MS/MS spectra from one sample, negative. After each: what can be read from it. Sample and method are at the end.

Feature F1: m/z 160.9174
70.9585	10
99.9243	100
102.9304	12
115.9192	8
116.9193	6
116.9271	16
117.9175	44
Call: Reads as inorganic or metal-containing ion. The spectrum may be mixed. Eluted at 38.1 min. Energy setting: 21.5.

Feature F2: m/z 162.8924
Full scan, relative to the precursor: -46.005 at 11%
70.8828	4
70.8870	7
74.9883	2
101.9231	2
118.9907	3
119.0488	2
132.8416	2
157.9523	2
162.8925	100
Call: Reads as inorganic or metal-containing ion. This scan alone may not settle the call. Eluted at 38.1 min. Energy setting: 21.5.

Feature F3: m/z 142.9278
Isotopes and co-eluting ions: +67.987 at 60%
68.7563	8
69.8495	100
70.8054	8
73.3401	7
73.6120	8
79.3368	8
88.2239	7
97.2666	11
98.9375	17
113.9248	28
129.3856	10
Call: Reads as inorganic or metal-containing ion. This scan alone may not settle the call. Eluted at 38.1 min. Energy setting: 21.5.

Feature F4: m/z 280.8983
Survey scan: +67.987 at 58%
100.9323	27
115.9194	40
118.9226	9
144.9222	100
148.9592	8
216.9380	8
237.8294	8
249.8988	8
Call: Reads as inorganic or metal-containing ion. Eluted at 38.1 min. Energy setting: 21.5.

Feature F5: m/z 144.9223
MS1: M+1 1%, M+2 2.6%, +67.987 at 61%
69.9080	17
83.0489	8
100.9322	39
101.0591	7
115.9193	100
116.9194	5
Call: Reads as inorganic or metal-containing ion. Eluted at 38.1 min. Energy setting: 21.5.

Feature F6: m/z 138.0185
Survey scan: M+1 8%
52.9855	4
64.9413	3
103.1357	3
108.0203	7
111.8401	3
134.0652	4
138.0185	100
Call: Reads as inorganic or metal-containing ion. This scan alone may not settle the call. Eluted at 38.1 min. Energy setting: 21.5.

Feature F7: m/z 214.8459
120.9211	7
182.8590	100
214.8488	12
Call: Reads as inorganic or metal-containing ion. This scan alone may not settle the call. The spectrum may be mixed. Eluted at 38.2 min. Energy setting: 21.5.

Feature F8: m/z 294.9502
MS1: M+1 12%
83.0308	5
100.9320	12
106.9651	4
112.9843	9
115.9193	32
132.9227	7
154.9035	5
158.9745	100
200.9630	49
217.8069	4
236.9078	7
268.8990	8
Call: Reads as inorganic or metal-containing ion. Eluted at 38.2 min. Energy setting: 21.5.

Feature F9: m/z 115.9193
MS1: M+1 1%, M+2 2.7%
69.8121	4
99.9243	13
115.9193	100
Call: Reads as inorganic or metal-containing ion. This scan alone may not settle the call. Eluted at 38.2 min. Energy setting: 21.5.

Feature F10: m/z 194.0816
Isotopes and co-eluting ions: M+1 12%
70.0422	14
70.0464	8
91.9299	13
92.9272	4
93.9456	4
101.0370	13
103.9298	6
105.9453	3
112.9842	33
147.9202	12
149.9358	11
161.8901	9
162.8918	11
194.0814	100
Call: Reads as inorganic or metal-containing ion. This scan alone may not settle the call. Eluted at 38.2 min. Energy setting: 21.5.

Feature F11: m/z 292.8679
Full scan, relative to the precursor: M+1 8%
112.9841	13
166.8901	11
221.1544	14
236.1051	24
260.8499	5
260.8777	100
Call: Reads as inorganic or metal-containing ion. Eluted at 38.2 min. Energy setting: 21.5.

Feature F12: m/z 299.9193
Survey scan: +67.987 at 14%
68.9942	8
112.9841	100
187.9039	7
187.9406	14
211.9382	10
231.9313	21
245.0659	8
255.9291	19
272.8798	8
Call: Reads as inorganic or metal-containing ion. Eluted at 38.2 min. Energy setting: 21.5.

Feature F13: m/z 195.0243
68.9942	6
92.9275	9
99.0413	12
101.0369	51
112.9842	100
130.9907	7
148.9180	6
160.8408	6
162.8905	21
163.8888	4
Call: Reads as inorganic or metal-containing ion. The spectrum may be mixed. Eluted at 38.2 min. Energy setting: 21.5.

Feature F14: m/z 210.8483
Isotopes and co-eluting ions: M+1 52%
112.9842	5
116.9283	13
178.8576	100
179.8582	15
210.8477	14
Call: Reads as inorganic or metal-containing ion. Eluted at 38.2 min. Energy setting: 21.5.

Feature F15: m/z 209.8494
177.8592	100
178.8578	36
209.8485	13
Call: Reads as inorganic or metal-containing ion. Eluted at 38.2 min. Energy setting: 21.5.

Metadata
Species: Solanum lycopersicum
Instrument: Thermo Q Exactive Plus Orbitrap
Sample: treatment: hypoxia (48 h waterlogging); extract: isopropanol/chloroform/methanol lipid extraction; strain: Moneymaker; method: C30 reversed phase, negative mode; material: roots
Study: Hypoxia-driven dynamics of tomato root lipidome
